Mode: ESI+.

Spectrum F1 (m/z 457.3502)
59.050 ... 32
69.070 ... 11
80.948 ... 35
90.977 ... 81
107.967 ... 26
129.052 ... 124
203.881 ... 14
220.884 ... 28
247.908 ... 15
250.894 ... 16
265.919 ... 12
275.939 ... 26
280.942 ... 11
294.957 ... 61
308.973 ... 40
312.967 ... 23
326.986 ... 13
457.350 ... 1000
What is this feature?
Low-mass fragments fit 69.070 C5H9+, 59.050 C3H7O+. Formula: undetermined. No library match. tR 4673 s.

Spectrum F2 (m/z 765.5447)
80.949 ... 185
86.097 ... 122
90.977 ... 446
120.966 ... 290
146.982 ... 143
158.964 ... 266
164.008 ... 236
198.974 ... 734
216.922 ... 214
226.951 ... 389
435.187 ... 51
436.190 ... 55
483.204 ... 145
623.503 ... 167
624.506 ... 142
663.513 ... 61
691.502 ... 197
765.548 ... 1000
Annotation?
Low-mass fragments fit 86.097 C5H12N+. Formula: undetermined. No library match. tR 4660 s.

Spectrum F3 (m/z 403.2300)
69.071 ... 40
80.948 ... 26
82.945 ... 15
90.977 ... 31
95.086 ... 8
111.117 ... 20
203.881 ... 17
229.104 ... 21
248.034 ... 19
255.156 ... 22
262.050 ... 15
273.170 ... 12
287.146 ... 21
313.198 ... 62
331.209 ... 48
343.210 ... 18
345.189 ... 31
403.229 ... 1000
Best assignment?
Mass differences fit C2H4O2 to 343.210. Low-mass fragments fit 111.117 C8H15+, 95.086 C7H11+, 69.071 C5H9+. Formula: undetermined. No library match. tR 4665 s.

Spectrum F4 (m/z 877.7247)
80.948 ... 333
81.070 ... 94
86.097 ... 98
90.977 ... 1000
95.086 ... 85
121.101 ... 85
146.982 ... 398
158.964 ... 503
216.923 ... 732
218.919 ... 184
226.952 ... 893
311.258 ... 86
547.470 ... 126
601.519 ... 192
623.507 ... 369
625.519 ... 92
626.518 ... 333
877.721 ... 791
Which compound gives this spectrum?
Low-mass fragments fit 121.101 C9H13+, 95.086 C7H11+, 86.097 C5H12N+, 81.070 C6H9+. Formula: undetermined. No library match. tR 4674 s.

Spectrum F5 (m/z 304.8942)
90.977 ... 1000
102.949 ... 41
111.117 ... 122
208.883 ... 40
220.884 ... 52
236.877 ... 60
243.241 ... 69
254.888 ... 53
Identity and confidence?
Likely inorganic or metal-containing ion. tR 4681 s.

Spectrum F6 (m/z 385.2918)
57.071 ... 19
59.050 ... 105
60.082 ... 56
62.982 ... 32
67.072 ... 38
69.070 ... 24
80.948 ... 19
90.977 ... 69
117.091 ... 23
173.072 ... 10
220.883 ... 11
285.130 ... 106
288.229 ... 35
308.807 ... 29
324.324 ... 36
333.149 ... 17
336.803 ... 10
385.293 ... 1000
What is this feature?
Low-mass fragments fit 117.091 C6H13O2+, 69.070 C5H9+, 59.050 C3H7O+, 57.071 C4H9+. Formula: undetermined. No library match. tR 4689 s.

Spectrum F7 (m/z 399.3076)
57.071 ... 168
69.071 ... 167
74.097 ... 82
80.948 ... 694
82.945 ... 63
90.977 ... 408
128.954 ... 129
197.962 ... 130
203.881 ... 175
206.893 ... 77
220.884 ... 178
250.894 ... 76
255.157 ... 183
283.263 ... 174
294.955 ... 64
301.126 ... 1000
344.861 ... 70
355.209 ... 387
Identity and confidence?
Low-mass fragments fit 74.097 C4H12N+, 69.071 C5H9+, 57.071 C4H9+. Formula: undetermined. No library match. tR 4662 s.

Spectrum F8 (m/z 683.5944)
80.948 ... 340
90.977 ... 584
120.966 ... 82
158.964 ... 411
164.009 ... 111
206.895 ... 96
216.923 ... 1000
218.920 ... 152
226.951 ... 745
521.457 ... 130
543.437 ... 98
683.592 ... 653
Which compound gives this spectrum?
Likely inorganic or metal-containing ion. tR 4669 s.

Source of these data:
Sample origin: Bathymodiolus azoricus
Acquired on: Q Exactive
Preparation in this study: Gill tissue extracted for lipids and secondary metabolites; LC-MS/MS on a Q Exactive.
This injection: material: gill tissue
Study: Bathymodiolus comp
MassIVE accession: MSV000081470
